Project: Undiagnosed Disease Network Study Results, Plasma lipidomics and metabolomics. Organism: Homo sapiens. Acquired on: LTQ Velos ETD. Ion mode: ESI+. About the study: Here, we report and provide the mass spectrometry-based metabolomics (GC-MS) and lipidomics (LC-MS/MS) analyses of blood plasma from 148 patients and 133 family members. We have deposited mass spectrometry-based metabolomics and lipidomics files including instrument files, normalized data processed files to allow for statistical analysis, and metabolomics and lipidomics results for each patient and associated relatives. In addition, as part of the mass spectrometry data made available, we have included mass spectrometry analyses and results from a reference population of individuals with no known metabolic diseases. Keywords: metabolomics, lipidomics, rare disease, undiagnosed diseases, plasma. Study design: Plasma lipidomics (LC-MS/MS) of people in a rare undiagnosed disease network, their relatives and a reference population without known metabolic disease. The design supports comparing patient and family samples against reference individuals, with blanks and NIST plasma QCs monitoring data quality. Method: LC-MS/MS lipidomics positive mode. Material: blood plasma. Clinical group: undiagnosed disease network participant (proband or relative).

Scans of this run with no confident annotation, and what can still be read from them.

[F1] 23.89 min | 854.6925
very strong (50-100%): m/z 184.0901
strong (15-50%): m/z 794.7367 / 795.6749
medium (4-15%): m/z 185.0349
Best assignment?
Best ion formula, uncertain: C50H97NO7P+. This scan alone may not settle the call.

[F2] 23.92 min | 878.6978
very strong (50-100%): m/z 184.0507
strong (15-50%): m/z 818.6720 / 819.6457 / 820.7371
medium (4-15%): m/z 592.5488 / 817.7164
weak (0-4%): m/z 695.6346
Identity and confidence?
C52H97NO7P+; most likely C52H96NO7P as [M+H]+. No structure assigned. This scan alone may not settle the call.
Peak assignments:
- 184.0507 C12H8O2+•
- 819.6457 C49H90NO6P+•

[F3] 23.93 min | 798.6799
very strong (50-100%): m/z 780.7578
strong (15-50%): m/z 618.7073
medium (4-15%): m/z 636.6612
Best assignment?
Best ion formula, uncertain: C47H92NO8+. Much of the strong signal is not assigned to this ion.

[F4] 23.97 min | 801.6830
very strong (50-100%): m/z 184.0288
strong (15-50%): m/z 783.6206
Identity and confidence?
Tentatively the lipid SM 41:1;O2 (C46H93N2O6P, [M+H]+). This scan alone may not settle the call.
Peak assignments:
- 184.0288 C8H9O3P+•

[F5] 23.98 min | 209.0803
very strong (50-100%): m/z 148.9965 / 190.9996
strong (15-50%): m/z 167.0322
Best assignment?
Best ion formula, uncertain: C11H13O4+. This scan alone may not settle the call. Much of the strong signal is not assigned to this ion.

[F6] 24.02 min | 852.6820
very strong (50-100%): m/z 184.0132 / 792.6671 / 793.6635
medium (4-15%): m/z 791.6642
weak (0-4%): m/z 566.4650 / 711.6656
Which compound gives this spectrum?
Best ion formula, uncertain: C50H95NO7P+. This scan alone may not settle the call.

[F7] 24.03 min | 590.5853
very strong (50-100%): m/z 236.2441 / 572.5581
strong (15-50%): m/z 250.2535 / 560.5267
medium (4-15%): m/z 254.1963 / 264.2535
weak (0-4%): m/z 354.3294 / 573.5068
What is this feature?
Best ion formula, uncertain: C39H76NO2+.

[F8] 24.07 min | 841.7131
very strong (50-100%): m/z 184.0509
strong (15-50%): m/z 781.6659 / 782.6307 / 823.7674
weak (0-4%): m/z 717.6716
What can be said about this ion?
Probably SM 44:2;O2, C49H97N2O6P, as [M+H]+. This scan alone may not settle the call.
Peak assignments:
- 184.0509 C12H8O2+•

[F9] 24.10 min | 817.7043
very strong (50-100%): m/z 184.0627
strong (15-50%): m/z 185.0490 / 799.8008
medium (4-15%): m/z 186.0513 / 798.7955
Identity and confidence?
Best ion formula, uncertain: C47H96N2O6P+. The selected precursor is its M+2 isotope peak.

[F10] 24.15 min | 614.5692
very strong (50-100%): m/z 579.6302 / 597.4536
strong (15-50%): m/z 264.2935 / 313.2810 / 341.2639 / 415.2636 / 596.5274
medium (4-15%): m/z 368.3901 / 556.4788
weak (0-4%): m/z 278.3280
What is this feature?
Best ion formula, uncertain: C37H76NO5+. This scan alone may not settle the call.

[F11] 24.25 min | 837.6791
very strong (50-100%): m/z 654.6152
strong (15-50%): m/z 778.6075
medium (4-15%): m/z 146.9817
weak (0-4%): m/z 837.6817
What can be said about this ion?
Probably SM 42:1;O2, C47H95N2O6P, as [M+Na]+.
Peak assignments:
- 146.9817 C2H5NaO4P+
- 778.6075 C44H86NNaO6P+ loss of C3H9N
- 837.6817 C47H95N2NaO6P+ precursor

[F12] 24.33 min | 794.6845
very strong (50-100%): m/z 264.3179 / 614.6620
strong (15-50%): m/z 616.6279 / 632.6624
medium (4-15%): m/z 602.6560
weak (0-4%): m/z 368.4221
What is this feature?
The ion is C48H92NO7+. This scan alone may not settle the call.

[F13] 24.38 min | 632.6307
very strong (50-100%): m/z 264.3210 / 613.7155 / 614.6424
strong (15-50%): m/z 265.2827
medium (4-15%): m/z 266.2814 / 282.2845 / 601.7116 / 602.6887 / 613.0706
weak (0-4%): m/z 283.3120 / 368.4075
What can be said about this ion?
The ion is C42H82NO2+. This scan alone may not settle the call. Much of the strong signal is not assigned to this ion.

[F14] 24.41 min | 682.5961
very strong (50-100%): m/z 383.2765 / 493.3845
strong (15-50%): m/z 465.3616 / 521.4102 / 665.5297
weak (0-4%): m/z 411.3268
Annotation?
The ion is C41H80NO6+. This scan alone may not settle the call. Much of the strong signal is not assigned to this ion.

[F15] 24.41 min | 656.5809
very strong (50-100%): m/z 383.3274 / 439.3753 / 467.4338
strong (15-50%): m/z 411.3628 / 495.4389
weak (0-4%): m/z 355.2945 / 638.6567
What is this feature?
The ion is C39H78NO6+.
